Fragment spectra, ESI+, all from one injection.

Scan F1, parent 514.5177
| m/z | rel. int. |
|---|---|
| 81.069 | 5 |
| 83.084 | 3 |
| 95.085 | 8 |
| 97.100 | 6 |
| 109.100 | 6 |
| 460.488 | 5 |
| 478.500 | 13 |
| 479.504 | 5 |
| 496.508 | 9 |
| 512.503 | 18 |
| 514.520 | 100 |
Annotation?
Losses from the precursor: H2O to 496.508, 3 H2O to 460.488. Low-mass fragments fit 109.100 C8H13+, 97.100 C7H13+, 95.085 C7H11+, 81.069 C6H9+. RT 1092 s.

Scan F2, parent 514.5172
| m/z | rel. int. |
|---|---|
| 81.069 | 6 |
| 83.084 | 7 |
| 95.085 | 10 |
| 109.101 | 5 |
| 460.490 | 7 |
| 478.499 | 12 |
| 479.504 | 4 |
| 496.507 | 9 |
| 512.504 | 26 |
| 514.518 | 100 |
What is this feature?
Losses from the precursor: H2O to 496.507. Low-mass fragments fit 109.101 C8H13+, 95.085 C7H11+, 83.084 C6H11+, 81.069 C6H9+. RT 1093 s.

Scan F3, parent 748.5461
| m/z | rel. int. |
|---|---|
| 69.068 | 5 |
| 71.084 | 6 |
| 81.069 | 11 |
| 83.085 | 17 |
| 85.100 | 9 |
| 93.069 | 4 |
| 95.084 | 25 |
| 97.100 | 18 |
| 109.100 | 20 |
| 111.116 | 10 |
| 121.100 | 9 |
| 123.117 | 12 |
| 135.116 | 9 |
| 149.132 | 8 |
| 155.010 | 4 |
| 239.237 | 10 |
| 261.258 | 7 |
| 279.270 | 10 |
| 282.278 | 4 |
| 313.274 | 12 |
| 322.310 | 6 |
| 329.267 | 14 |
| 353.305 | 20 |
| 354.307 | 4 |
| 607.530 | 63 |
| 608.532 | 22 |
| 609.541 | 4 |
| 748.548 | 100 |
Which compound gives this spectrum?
Composition C40H79NO9P+; not identified further. Class: Glycerophospholipids. Estimated probability 0.93. RT 1097 s.
Peak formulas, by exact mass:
71.084 C5H11+
81.069 C6H9+
83.085 C6H11+
85.100 C6H13+
93.069 C7H9+
95.084 C7H11+
97.100 C7H13+
109.100 C8H13+
111.116 C8H15+
121.100 C9H13+
135.116 C10H15+
149.132 C11H17+
155.010 C3H8O5P+
282.278 C18H36NO+
313.274 C22H35N+•
322.310 C21H40NO+
329.267 C19H37O4+
353.305 C22H41O3+
609.541 C38H73O5+
748.548 C40H79NO9P+ (precursor)

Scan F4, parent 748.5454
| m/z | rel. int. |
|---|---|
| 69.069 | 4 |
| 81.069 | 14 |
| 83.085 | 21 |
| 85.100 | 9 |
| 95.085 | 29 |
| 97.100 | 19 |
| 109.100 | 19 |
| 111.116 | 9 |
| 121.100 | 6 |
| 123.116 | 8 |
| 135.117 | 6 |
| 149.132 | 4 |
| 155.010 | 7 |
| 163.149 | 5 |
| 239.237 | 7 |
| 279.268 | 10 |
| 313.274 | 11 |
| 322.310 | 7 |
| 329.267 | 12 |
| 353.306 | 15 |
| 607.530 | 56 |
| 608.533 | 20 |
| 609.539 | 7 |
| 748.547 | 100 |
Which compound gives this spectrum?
Composition C40H79NO9P+; not identified further. Estimated probability 0.93. RT 1111 s.
Peak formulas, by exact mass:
69.069 C5H9+
81.069 C6H9+
83.085 C6H11+
85.100 C6H13+
95.085 C7H11+
97.100 C7H13+
109.100 C8H13+
111.116 C8H15+
121.100 C9H13+
123.116 C9H15+
135.117 C10H15+
149.132 C11H17+
155.010 C3H8O5P+
313.274 C22H35N+•
322.310 C21H40NO+
329.267 C19H37O4+
353.306 C25H39N+•
748.547 C40H79NO9P+ (precursor)

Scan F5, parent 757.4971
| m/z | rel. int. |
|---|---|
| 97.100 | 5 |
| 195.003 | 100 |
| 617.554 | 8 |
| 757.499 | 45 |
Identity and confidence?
Best ion formula, uncertain: C39H75NaO10P+. This scan alone may not settle the call. Estimated probability 0.70. RT 1116 s.
Peak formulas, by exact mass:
97.100 C7H13+
195.003 C3H9NaO6P+
757.499 C39H75NaO10P+ (precursor)

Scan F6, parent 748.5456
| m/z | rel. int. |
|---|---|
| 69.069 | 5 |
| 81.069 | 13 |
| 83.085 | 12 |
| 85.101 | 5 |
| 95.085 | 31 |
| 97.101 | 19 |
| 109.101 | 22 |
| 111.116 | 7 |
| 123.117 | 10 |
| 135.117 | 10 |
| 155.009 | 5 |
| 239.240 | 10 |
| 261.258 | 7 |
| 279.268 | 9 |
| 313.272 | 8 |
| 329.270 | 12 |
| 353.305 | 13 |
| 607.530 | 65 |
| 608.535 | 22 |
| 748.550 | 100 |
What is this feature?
Low-mass fragments fit 135.117 C10H15+, 123.117 C9H15+, 111.116 C8H15+, 109.101 C8H13+, 97.101 C7H13+, 95.085 C7H11+, 85.101 C6H13+, 83.085 C6H11+, 81.069 C6H9+, 69.069 C5H9+. Formula candidates: C47H74NO6+ (score 0.21, explains 84%). RT 1122 s.

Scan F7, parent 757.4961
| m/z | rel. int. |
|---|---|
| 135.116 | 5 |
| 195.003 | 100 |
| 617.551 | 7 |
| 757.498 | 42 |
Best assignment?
Likely formula C39H75O10P ([M+Na]+, ion C39H75NaO10P+). This scan alone may not settle the call. Estimated probability 0.86. RT 1128 s.
Peak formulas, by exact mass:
135.116 C10H15+
195.003 C3H9NaO6P+
757.498 C39H75NaO10P+ (precursor)

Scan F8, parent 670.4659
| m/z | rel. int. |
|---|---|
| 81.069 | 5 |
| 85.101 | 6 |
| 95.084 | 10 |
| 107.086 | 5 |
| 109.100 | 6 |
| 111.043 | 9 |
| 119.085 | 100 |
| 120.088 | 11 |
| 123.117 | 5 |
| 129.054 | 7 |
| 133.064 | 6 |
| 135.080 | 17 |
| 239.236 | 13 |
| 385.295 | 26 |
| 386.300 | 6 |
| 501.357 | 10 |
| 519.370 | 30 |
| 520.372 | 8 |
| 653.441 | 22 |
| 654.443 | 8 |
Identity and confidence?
Best ion formula, uncertain: C40H64NO7+. Estimated probability 0.70. RT 1154 s.
Peak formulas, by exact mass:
81.069 C6H9+
85.101 C6H13+
95.084 C7H11+
107.086 C8H11+
109.100 C8H13+
111.043 C6H7O2+
119.085 C9H11+
123.117 C9H15+
129.054 C6H9O3+
133.064 C9H9O+
135.080 C9H11O+
239.236 C16H31O+
501.357 C31H49O5+
519.370 C34H49NO3+•
653.441 C40H61O7+

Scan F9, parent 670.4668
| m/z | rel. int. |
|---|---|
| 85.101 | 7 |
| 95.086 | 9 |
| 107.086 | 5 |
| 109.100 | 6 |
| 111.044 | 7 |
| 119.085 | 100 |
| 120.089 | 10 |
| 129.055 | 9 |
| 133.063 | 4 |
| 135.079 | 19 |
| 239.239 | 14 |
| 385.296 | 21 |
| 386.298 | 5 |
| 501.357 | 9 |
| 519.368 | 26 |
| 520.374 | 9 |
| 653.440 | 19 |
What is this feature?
Best ion formula, uncertain: C40H64NO7+. Estimated probability 0.70. RT 1157 s.
Peak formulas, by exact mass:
85.101 C6H13+
95.086 C7H11+
107.086 C8H11+
109.100 C8H13+
111.044 C6H7O2+
119.085 C9H11+
133.063 C9H9O+
135.079 C9H11O+
385.296 C25H39NO2+•
519.368 C34H49NO3+•
653.440 C40H61O7+

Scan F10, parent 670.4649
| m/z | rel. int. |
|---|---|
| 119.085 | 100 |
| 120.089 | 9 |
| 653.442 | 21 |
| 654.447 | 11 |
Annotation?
Best ion formula, uncertain: C40H64NO7+. Estimated probability 0.77. RT 1170 s.
Peak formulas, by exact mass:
119.085 C9H11+
654.447 C40H62O7+•

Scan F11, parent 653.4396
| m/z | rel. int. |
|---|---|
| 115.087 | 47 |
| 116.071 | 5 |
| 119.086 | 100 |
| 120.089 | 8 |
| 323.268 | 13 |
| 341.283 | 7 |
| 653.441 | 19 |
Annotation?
Best ion formula, uncertain: C40H61O7+. This ion alone may not settle the call. Estimated probability 0.71. RT 1170 s.
Peak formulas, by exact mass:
119.086 C9H11+
341.283 C24H37O+
653.441 C40H61O7+ (precursor)

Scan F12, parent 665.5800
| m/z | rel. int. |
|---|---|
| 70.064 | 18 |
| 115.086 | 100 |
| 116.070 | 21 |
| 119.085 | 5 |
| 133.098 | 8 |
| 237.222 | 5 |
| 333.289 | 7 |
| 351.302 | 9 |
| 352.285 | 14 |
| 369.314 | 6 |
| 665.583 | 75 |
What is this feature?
Formula candidates: C40H77N2O5+ (score 0.74, explains 80%). Assuming C40H77N2O5+: fragments: 351.302 C26H39+, 333.289 C21H37N2O+, 119.085 C9H11+, 116.070 C5H10NO2+, 115.086 C5H11N2O+, 70.064 C4H8N+. RT 1174 s.

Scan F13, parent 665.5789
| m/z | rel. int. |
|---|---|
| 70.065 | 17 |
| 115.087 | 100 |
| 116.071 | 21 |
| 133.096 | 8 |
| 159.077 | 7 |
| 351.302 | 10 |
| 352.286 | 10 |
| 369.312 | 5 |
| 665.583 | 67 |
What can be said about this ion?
Formula candidates: C40H77N2O5+ (score 0.67, explains 67%). Assuming C40H77N2O5+: main product ions: 351.302 C26H39+, 133.096 C5H13N2O2+, 116.071 C5H10NO2+, 115.087 C5H11N2O+, 70.065 C4H8N+. RT 1175 s.

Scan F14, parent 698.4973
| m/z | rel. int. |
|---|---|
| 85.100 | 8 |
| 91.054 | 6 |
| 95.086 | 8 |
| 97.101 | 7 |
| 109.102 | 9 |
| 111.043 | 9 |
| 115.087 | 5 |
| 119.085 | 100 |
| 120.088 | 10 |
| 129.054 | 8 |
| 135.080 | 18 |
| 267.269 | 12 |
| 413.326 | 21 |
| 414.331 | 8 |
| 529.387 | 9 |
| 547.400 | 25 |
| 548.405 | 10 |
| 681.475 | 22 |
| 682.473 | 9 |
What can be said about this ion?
Best ion formula, uncertain: C42H68NO7+. Estimated probability 0.64. RT 1200 s.
Peak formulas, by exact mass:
85.100 C6H13+
91.054 C7H7+
95.086 C7H11+
97.101 C7H13+
109.102 C8H13+
111.043 C6H7O2+
119.085 C9H11+
129.054 C6H9O3+
135.080 C9H11O+
529.387 C33H53O5+
547.400 C36H53NO3+•

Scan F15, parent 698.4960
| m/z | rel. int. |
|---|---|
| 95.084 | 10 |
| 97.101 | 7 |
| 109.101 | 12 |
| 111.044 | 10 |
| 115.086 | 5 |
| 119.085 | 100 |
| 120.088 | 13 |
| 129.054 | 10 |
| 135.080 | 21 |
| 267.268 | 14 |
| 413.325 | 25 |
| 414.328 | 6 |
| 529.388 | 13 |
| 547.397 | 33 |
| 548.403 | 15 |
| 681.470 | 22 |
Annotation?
Best ion formula, uncertain: C42H68NO7+. Estimated probability 0.64. RT 1203 s.
Peak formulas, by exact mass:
95.084 C7H11+
97.101 C7H13+
109.101 C8H13+
111.044 C6H7O2+
119.085 C9H11+
129.054 C6H9O3+
135.080 C9H11O+
413.325 C24H45O5+
529.388 C33H53O5+
547.397 C33H55O6+
681.470 C42H65O7+
Ranked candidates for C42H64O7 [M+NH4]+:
CCCCCCCCCCCCCCCCCC(=O)OCC(O)C1OC(c2ccc(C)c(C)c2)OC2COC(c3ccc(C)c(C)c3)OC21 0.33
something else 0.67

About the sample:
Species: Burkholderia
Mass spectrometer: impact
Time: 48 h
Extract: ethyl acetate
Strain: Burkholderia multivorans ATCC 17616
Medium: LB
Data set: Burkholderia trimethoprim LB
MassIVE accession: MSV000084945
